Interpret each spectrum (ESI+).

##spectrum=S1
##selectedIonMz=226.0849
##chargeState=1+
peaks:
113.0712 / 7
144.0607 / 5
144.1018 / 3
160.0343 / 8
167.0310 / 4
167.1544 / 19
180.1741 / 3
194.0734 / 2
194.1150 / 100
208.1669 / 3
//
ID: No confident formula. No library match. Elutes at 3.2 min.

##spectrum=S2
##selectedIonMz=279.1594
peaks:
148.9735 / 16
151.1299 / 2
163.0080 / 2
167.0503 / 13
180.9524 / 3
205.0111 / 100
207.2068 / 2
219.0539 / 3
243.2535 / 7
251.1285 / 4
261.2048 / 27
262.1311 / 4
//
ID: Best ion formula, uncertain: C16H23O4+. A better scan would help confirm this. Much of the strong signal is not assigned to this ion. Elutes at 2.4 min.

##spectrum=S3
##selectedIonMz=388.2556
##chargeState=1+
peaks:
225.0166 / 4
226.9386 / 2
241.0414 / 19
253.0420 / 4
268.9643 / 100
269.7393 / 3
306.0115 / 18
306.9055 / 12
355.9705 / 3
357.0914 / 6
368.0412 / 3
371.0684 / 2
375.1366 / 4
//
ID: Best ion formula, uncertain: C16H38NO9+. A better scan would help confirm this. Much of the strong signal is not assigned to this ion. Elutes at 3.3 min.

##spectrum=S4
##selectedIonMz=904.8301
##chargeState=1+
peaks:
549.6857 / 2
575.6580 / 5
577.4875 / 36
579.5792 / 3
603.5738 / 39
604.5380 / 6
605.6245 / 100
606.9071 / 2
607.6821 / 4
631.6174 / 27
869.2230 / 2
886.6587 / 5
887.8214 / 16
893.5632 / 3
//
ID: C57H110NO6+; most likely C57H106O6 as [M+NH4]+. No structure assigned. A better scan would help confirm this. Elutes at 3.1 min.
Annotated peaks: 605.6245: C41H81O2+; 603.5738: C40H75O3+

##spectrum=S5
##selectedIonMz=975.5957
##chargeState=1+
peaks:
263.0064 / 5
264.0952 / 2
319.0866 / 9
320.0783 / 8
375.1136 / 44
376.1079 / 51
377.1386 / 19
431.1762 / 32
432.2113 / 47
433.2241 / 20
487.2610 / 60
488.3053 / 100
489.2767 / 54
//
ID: Best ion formula, uncertain: C58H87O8P2+. What was isolated is the M+2 isotope of that ion. Elutes at 2.7 min.

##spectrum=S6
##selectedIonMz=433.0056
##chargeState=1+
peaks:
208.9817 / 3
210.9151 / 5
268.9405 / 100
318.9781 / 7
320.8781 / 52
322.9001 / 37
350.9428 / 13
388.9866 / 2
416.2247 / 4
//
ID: Reads as inorganic or metal-containing ion. Elutes at 3.3 min.

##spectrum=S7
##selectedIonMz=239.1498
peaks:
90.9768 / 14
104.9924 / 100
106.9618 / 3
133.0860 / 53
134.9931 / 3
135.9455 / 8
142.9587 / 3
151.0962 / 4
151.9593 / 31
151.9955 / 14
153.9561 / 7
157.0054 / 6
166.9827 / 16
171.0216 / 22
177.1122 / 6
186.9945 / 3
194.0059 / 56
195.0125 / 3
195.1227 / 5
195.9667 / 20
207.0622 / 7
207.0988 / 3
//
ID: The ion is C10H23O6+. A better scan would help confirm this. Elutes at 3.2 min.

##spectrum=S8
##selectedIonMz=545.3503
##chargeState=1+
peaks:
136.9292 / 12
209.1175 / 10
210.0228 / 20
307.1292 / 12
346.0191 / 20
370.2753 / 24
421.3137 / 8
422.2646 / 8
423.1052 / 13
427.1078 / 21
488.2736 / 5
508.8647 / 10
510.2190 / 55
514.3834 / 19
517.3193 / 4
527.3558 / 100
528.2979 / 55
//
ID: Best ion formula, uncertain: C31H50N2O4P+. Another ion of the same compound would help confirm this. Much of the strong signal is not assigned to this ion. Elutes at 2.7 min.

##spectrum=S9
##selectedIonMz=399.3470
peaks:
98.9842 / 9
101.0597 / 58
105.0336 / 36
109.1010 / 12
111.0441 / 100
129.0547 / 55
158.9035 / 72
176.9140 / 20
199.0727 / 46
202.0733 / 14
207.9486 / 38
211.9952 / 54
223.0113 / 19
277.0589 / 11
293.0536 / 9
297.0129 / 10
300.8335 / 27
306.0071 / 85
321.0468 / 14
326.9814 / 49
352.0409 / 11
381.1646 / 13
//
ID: C24H47O4+; most likely C24H46O4 as [M+H]+. No structure assigned. Much of the strong signal is not assigned to this ion. Elutes at 2.6 min.

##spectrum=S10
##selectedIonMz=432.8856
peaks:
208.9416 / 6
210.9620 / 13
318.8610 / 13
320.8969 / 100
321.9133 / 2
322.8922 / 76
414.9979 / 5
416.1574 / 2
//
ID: Reads as inorganic or metal-containing ion. A better scan would help confirm this. Elutes at 2.3 min.

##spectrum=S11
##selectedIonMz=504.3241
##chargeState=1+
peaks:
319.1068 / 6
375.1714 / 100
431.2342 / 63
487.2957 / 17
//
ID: Best ion formula, uncertain: C29H47NO4P+. Elutes at 2.7 min.
Chance of each structure for C29H43O4P [M+NH4]+: CC(C)(C)c1cc2c(c(C(C)(C)C)c1)OP(=O)(O)Oc1c(cc(C(C)(C)C)cc1C(C)(C)C)C2: 29%; other: 71%
Annotated peaks: 487.2957: C29H44O4P+ (loss of NH3); 431.2342: C25H36O4P+ (loss of C4H11N); 375.1714: C21H28O4P+

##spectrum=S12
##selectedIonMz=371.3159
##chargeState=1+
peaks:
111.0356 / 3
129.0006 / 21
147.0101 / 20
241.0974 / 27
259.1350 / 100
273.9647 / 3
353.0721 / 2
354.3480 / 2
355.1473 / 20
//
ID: The ion is C22H43O4+. A better scan would help confirm this. Much of the strong signal is not assigned to this ion. Elutes at 2.4 min.

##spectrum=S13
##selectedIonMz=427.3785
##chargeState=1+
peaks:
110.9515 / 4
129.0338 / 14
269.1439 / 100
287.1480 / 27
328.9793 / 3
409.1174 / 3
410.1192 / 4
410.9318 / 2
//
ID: The ion is C26H51O4+. A better scan would help confirm this. Much of the strong signal is not assigned to this ion. Elutes at 2.5 min.

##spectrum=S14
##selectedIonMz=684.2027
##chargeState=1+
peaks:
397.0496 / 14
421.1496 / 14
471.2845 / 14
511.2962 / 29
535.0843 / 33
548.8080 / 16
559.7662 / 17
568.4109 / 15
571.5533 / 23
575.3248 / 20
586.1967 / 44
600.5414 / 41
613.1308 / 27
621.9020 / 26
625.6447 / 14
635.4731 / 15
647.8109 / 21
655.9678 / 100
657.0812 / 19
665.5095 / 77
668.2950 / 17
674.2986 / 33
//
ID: Reads as siloxane background ion. A better scan would help confirm this. Elutes at 2.7 min.

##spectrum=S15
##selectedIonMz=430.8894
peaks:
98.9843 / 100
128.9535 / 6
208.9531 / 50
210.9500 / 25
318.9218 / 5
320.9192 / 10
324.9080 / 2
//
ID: Reads as inorganic or metal-containing ion. Elutes at 3.4 min.

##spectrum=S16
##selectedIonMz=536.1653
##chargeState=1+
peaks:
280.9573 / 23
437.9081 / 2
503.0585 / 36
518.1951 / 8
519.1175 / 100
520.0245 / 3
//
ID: Reads as siloxane background ion. A better scan would help confirm this. Elutes at 2.6 min.

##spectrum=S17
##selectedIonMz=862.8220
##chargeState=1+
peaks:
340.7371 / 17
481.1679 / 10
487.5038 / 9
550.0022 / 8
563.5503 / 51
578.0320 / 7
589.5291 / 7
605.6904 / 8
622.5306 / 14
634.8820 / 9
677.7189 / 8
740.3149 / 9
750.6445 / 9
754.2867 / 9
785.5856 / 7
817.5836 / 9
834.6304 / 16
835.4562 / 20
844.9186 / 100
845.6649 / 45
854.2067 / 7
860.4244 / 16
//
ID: Best ion formula, uncertain: C55H108NO5+. A better scan would help confirm this. Much of the strong signal is not assigned to this ion. Elutes at 3.1 min.

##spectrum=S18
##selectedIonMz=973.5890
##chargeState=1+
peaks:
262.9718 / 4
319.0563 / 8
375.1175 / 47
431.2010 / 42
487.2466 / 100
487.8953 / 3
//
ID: Best ion formula, uncertain: C58H87O8P2+. A better scan would help confirm this. Elutes at 2.7 min.

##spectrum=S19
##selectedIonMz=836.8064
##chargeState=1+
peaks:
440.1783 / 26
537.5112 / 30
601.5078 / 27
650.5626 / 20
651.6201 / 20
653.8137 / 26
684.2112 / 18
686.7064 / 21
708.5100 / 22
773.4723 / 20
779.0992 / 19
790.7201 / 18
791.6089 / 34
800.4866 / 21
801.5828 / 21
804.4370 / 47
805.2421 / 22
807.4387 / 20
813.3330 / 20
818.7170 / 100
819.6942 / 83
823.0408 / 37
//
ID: Best ion formula, uncertain: C53H106NO5+. A better scan would help confirm this. Much of the strong signal is not assigned to this ion. Elutes at 3.1 min.

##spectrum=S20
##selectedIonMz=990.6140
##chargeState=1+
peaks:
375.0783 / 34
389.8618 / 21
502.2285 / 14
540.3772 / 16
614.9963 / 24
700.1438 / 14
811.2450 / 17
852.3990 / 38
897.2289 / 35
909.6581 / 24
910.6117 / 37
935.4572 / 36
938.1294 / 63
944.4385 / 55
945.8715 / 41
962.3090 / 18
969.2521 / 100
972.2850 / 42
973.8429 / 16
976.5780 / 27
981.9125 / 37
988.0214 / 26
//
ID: Best ion formula, uncertain: C58H90NO8P2+. Another ion of the same compound would help confirm this. Much of the strong signal is not assigned to this ion. Elutes at 2.8 min.

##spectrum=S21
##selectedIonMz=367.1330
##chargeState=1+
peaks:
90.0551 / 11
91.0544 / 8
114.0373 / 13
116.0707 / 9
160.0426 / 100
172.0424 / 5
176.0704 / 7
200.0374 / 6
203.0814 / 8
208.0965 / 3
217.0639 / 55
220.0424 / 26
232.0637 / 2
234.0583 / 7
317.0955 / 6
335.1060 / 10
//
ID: Likely COC(=O)C(NC(=O)Cc1ccccc1)C1NC(C(=O)O)C(C)(C)S1 (C17H22N2O5S, [M+H]+). Elutes at 2.7 min.
Chance of each structure for C17H22N2O5S [M+H]+: COC(=O)C(NC(=O)Cc1ccccc1)C1NC(C(=O)O)C(C)(C)S1: 72%; other: 28%
Annotated peaks: 335.1060: C16H19N2O4S+ (loss of CH4O); 317.0955: C16H17N2O3S+ (loss of CH6O2); 234.0583: C12H12NO2S+; 220.0424: C11H10NO2S+; 203.0814: C11H11N2O2+; 200.0374: C8H10NO3S+; 176.0704: C10H10NO2+; 172.0424: C7H10NO2S+; 160.0426: C6H10NO2S+ (*C1NC(C(=O)O)C(C)(C)S1); 116.0707: C5H10NO2+; 114.0373: C5H8NS+; 91.0544: C7H7+ benzyl/tropylium; 90.0551: C3H8NO2+

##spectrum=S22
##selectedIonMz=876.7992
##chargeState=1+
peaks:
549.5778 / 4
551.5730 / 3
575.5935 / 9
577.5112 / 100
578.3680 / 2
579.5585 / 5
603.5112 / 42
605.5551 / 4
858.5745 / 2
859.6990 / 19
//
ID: The ion is C55H106NO6+. A better scan would help confirm this. Elutes at 3.1 min.

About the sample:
Species: Homo sapiens
Instrument: LTQ Orbitrap Velos
Material: cultured lung cells, lipid extract
Strain: Calu-3
Time: 0 h
Method: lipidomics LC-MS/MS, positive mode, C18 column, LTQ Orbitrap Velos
Treatment: mock infection
Extract: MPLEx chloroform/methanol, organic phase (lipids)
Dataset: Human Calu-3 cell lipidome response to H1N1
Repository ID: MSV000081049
